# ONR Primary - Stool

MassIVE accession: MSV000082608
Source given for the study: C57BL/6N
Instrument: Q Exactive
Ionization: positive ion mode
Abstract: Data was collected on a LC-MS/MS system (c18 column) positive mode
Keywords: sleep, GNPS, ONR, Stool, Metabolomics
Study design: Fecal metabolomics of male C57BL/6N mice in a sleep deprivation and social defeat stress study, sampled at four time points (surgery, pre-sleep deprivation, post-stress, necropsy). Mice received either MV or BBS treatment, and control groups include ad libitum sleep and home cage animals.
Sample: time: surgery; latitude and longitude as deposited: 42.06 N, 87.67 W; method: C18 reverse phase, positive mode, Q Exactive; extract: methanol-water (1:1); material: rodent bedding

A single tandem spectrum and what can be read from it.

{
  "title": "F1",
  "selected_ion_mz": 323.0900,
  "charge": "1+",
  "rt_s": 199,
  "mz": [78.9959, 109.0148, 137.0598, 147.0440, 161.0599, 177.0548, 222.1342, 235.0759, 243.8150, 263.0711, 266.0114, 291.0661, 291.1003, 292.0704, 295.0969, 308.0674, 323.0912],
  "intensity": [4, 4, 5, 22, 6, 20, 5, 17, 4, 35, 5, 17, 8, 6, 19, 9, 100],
  "assignment": ["", "", "C8H9O2+", "C9H7O2+", "C10H9O2+", "C10H9O3+", "", "C16H11O2+ loss of C3H4O3", "", "C17H11O3+ loss of C2H4O2", "", "C18H11O4+ loss of CH4O", "", "", "C18H15O4+ loss of CO", "C18H12O5+•", "C19H15O5+ (precursor)"]
}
Ion formula probably C19H15O5+. (p = 0.80)
